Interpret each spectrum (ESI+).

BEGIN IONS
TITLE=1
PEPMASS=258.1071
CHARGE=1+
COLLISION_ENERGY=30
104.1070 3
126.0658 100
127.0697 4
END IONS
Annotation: Tentatively 5-Methylcytidine, Cc1cn(C2OC(CO)C(O)C2O)c(=O)nc1N (C10H15N3O5, [M+H]+). Confidence 0.56. It comes off at 3.1 min.
Fragment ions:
- 126.0658: C5H8N3O+
Possible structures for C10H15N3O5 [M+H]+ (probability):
- 5-Methylcytidine, Cc1cn(C2OC(CO)C(O)C2O)c(=O)nc1N: 56%
- N4-methylcytidine, CNc1ccn(C2OC(CO)C(O)C2O)c(=O)n1: 7%
- something else: 37%

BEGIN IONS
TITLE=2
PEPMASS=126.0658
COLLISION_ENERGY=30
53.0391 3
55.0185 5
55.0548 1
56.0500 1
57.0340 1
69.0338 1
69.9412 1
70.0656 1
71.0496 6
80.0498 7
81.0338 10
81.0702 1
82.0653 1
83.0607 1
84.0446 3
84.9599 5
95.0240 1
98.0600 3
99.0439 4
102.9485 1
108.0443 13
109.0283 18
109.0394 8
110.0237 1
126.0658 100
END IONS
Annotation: Ion C5H8N3O+, likely [M+H]+ of C5H7N3O; structure open. It comes off at 3.2 min.

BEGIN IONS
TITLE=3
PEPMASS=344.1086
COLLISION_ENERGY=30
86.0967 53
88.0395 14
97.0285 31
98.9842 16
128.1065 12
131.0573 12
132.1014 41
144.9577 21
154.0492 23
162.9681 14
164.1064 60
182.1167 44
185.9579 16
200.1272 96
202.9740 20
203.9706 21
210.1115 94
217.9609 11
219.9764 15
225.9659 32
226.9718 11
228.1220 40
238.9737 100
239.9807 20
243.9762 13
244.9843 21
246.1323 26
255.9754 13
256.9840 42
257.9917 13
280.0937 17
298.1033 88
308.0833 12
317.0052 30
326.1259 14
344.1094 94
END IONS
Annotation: Ion C11H23NO9P+, likely [M+H]+ of C11H22NO9P; structure open. It comes off at 4.0 min.

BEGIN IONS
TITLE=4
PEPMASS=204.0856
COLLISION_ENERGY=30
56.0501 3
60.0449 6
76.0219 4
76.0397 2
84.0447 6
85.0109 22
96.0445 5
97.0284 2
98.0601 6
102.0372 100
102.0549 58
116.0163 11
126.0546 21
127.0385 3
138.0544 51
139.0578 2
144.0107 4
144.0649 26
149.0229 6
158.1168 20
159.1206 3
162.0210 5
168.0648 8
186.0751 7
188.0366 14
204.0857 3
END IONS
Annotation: Ion formula C8H14NO5+; adduct and structure open. Much of the strong signal is not assigned to this ion. It comes off at 4.2 min.

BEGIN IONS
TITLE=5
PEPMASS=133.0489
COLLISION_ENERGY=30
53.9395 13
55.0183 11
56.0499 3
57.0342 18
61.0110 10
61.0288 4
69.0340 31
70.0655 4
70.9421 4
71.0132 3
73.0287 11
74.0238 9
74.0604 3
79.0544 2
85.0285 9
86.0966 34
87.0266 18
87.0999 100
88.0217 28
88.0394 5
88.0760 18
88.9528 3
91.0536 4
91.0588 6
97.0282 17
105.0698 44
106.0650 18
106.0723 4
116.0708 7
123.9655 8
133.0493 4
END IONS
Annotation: Losses from the precursor: 2 H2O to 97.0282, C2H4O2 to 73.0287, CH2O2 + H2O to 69.0340. By mass alone: 88.0394 C3H6NO2+, 85.0285 C4H5O2+, 74.0238 C2H4NO2+, 73.0287 C3H5O2+, 55.0183 C3H3O+. It comes off at 4.5 min.

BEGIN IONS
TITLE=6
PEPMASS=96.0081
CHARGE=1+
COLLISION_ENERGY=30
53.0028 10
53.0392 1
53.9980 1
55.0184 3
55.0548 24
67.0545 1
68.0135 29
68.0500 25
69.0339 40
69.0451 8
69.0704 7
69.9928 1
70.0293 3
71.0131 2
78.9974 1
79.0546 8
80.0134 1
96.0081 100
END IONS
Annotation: Losses from the precursor: CO to 68.0135, HNCO to 53.0028. By mass alone: 68.0135 C3H2NO+. It comes off at 4.5 min.

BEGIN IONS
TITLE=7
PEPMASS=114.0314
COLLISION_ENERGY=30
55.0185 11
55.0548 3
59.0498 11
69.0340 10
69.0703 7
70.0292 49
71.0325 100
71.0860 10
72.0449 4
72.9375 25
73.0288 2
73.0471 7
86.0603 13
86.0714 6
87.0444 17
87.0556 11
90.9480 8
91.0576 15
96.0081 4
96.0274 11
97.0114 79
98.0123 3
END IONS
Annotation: By mass alone: 70.0292 C3H4NO+, 69.0340 C4H5O+. The spectrum may be mixed. It comes off at 4.5 min.

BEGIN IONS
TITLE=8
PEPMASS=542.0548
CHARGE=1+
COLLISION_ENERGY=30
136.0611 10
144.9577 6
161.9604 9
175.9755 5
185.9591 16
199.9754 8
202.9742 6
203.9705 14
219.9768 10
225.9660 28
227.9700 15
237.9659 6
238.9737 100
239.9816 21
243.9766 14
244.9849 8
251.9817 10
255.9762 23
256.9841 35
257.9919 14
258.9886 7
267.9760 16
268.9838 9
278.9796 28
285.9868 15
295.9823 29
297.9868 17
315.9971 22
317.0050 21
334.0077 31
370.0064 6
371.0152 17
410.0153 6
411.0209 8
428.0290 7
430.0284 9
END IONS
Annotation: Reads as inorganic or metal-containing ion. Confidence 0.80. It comes off at 4.5 min.

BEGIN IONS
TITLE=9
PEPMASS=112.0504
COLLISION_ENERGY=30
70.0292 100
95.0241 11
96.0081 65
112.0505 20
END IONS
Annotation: Likely Isocytosine, Nc1nc(=O)cc[nH]1 (C4H5N3O, [M+H]+). Likely class: Diazines. Confidence 0.72. It comes off at 4.6 min.
Fragment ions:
- 70.0292: C3H4NO+ (loss of CH2N2)
- 95.0241: C4H3N2O+ (loss of NH3)
- 112.0505: precursor
Possible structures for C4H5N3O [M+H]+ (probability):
- Isocytosine, Nc1nc(=O)cc[nH]1: 72%
- 4-amino-5H-pyrimidin-2-one, NC1=NC(=O)N=CC1: 8%
- something else: 20%

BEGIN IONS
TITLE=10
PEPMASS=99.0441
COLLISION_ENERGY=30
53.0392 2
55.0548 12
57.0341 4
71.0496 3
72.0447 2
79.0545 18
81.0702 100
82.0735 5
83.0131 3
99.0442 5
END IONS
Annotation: Ion C5H7O2+, likely [M+H]+ of C5H6O2; structure open. Much of the strong signal is not assigned to this ion. The spectrum may be mixed. It comes off at 4.7 min.

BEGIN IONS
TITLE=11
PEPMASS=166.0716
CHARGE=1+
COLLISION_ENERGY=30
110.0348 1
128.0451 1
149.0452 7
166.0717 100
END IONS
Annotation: Ion C6H8N5O+, likely [M+H]+ of C6H7N5O; structure open. Confidence 0.87. It comes off at 4.9 min.
Fragment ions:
- 110.0348: C4H4N3O+ (loss of C2H4N2)
- 149.0452: C6H5N4O+ (loss of NH3)
- 166.0717: precursor
Possible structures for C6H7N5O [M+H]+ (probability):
- 1-Methylguanine, Cn1c(N)nc2nc[nH]c2c1=O: 38%
- 2-amino-9-methanidyl-1,9-dihydropurin-9-ium-6-one, [CH2-][NH+]1C=Nc2c1nc(N)[nH]c2=O: 13%
- 9-Methylguanine, Cn1cnc2c(O)nc(N)nc21: 6%
- something else: 43%

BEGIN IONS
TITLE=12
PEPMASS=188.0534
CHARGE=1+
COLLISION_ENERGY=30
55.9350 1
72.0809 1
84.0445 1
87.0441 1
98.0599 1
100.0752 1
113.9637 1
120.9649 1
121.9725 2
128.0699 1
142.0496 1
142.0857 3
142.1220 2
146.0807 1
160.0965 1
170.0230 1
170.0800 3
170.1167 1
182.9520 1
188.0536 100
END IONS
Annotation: Ion formula C6H7N5NaO+; adduct and structure open. This ion alone may not settle the call. It comes off at 4.9 min.

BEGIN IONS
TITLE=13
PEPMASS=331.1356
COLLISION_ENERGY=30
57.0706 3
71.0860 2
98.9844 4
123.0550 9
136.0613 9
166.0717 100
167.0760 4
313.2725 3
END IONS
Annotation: The ion at 166.0717 would be the monomer if this is a proton-bound dimer. By mass alone: 136.0613 C5H6N5+, 123.0550 C6H7N2O+. It comes off at 4.9 min.

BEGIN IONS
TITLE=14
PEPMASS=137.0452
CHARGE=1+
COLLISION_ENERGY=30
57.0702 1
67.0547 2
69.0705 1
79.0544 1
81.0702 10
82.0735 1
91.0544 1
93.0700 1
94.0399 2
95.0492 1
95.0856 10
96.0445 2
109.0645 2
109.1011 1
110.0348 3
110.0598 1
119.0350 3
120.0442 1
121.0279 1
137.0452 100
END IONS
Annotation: Ion formula C5H5N4O+; adduct and structure open. The spectrum may be mixed. It comes off at 5.1 min.

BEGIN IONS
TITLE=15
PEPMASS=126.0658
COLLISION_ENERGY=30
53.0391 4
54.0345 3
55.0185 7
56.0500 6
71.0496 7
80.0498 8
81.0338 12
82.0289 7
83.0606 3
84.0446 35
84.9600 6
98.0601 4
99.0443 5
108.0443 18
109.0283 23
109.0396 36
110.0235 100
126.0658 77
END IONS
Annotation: Ion C5H8N3O+, likely [M+H]+ of C5H7N3O; structure open. The spectrum may be mixed. It comes off at 5.2 min.

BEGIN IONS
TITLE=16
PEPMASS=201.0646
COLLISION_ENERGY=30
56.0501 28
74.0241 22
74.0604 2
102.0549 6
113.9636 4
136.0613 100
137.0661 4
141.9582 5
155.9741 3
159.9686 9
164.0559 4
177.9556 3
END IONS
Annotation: By mass alone: 136.0613 C5H6N5+, 74.0241 C2H4NO2+. Commonly read as 136.0613 (protonated adenine), though other structures fit. It comes off at 7.0 min.

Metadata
Organism or sample type: Homo sapiens
Time: 72 h pyruvate deprivation
Material: colorectal cancer cells
Method: positive mode, HSS T3 reversed phase
Strain: RKO
Genotype: SIRT3 knockdown (shSIRT3)
Treatment: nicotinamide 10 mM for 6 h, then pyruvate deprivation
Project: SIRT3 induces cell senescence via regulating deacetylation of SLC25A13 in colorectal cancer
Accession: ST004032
